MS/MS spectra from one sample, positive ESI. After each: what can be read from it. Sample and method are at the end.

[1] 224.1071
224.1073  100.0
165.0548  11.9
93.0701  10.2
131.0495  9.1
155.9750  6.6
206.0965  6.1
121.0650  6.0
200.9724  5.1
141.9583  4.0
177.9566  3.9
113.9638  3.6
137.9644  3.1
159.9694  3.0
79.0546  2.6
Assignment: Ion formula probably C15H14NO+. Retention 8.9 min.

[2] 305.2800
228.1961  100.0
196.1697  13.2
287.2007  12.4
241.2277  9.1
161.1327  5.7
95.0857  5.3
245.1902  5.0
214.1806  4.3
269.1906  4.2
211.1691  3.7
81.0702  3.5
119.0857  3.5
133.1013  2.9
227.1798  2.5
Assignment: Small ions: 95.0857 C7H11+. Formula candidates: C16H37N2O3+ 0.29. Retention 8.7 min.

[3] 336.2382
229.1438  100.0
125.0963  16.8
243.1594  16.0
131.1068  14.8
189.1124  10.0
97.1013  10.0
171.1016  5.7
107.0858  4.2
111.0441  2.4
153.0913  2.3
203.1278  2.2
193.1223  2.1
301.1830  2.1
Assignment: C16H34NO6+; most likely C16H30O6 as [M+NH4]+. No structure assigned. Some main peaks are unassigned, so the spectrum may be mixed. Retention 8.6 min.

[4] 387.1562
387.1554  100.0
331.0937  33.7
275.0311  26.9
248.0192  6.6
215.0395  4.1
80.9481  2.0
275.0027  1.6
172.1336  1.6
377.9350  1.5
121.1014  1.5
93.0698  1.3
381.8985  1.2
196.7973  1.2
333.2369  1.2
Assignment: Ion formula probably C21H27N2OS2+. Retention 8.6 min.
Annotated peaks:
  121.1014 = C9H13+
  215.0395 = C12H9NOS+•
  248.0192 = C12H10NOS2+
  275.0311 = C13H11N2OS2+
  331.0937 = C17H19N2OS2+
  387.1554 = C21H27N2OS2+ (precursor)

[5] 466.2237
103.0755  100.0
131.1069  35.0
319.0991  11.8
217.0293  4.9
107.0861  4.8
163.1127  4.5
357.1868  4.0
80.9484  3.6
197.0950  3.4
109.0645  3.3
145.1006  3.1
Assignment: Small ions: 131.1069 C7H15O2+, 103.0755 C5H11O2+. Retention 8.9 min.

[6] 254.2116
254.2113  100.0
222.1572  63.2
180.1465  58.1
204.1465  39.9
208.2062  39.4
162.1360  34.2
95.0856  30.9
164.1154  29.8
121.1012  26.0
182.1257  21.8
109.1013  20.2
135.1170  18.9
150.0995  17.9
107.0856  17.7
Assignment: Ion formula probably C15H28NO2+. Retention 8.9 min.

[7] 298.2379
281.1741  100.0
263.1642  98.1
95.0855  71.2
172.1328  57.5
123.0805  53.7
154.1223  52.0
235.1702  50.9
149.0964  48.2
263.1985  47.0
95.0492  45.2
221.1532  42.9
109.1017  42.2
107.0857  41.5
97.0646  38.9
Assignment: Composition C17H32NO3+; not identified further. A better scan would help confirm this. Retention 8.9 min.
Annotated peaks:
  95.0492 = C6H7O+
  95.0855 = C7H11+
  97.0646 = C6H9O+
  107.0857 = C8H11+
  109.1017 = C8H13+
  123.0805 = C8H11O+
  149.0964 = C10H13O+
  154.1223 = C9H16NO+
  172.1328 = C9H18NO2+
  221.1532 = C14H21O2+
  235.1702 = C15H23O2+

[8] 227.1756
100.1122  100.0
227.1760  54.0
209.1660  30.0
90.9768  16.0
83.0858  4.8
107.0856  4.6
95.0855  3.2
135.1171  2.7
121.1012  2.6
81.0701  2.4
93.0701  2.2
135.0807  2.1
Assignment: Tentatively 1,8-diazacyclotetradecane-2,7-dione, O=C1CCCCC(=O)NCCCCCCN1 (C12H22N2O2, [M+H]+). Retention 8.8 min.
Possible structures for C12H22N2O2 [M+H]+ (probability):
  1,8-diazacyclotetradecane-2,7-dione, O=C1CCCCC(=O)NCCCCCCN1, p=64%
  other, p=36%
Annotated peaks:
  83.0858 = C6H11+
  100.1122 = C6H14N+
  107.0856 = C8H11+
  227.1760 = C12H23N2O2+ (precursor)

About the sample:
Source given for the study: environmental samples
Instrument: Q Exactive
Setting: coral reef
Material: reef water dissolved organic matter
Data set: Moorea2021 Diel PearlJam Recharge
Tags: Coral reefs, DOM
